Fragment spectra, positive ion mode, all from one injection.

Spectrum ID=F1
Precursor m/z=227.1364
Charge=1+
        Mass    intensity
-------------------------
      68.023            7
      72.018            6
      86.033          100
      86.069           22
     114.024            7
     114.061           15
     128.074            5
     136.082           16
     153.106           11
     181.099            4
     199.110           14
Best ion formula, uncertain: C11H19N2O3+. A better scan would help confirm this. Much of the strong signal is not assigned to this ion. Eluted at 1.0 min.

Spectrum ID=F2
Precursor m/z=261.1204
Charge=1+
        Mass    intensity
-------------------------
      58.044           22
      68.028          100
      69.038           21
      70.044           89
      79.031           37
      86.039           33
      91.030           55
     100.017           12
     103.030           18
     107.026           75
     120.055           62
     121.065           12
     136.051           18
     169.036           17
Ion formula C14H17N2O3+; adduct and structure open. A better scan would help confirm this. Much of the strong signal is not assigned to this ion. Eluted at 1.0 min.

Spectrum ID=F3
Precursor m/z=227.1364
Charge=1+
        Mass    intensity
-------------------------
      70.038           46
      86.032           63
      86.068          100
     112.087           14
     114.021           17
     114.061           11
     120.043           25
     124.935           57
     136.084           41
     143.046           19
Best ion formula, uncertain: C11H19N2O3+. A better scan would help confirm this. Eluted at 1.0 min.

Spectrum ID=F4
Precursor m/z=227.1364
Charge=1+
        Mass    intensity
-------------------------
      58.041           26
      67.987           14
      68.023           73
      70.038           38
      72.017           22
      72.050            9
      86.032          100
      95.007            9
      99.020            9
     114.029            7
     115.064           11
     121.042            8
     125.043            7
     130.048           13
Best ion formula, uncertain: C11H19N2O3+. A better scan would help confirm this. Much of the strong signal is not assigned to this ion. Eluted at 1.0 min.

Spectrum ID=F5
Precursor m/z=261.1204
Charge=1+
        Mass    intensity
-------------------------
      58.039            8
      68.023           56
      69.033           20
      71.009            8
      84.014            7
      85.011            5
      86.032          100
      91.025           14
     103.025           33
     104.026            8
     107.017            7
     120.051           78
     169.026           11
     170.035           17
Ion formula C14H17N2O3+; adduct and structure open. A better scan would help confirm this. Much of the strong signal is not assigned to this ion. Eluted at 1.0 min.

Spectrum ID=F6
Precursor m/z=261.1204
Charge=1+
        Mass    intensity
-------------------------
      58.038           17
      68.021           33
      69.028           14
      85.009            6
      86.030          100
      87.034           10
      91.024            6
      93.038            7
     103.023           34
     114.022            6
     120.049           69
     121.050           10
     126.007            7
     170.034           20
Ion formula C14H17N2O3+; adduct and structure open. A better scan would help confirm this. Much of the strong signal is not assigned to this ion. Eluted at 1.1 min.

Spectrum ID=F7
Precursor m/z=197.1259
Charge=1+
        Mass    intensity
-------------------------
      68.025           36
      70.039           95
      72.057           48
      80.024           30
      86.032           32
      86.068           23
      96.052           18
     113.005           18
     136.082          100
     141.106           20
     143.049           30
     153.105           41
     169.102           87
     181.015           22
Ion formula C10H17N2O2+; adduct and structure open. A better scan would help confirm this. Eluted at 1.0 min.

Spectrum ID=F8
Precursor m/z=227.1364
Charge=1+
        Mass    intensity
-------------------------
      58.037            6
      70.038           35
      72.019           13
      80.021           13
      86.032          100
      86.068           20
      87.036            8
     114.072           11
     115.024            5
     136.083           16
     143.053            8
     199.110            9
Best ion formula, uncertain: C11H19N2O3+. A better scan would help confirm this. Much of the strong signal is not assigned to this ion. Eluted at 1.0 min.

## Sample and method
Source: Antarctic bacteria
Acquired on: Agilent QTOF
Sample: treatment: sodium nitroprusside (SNP); medium: YEME
Title: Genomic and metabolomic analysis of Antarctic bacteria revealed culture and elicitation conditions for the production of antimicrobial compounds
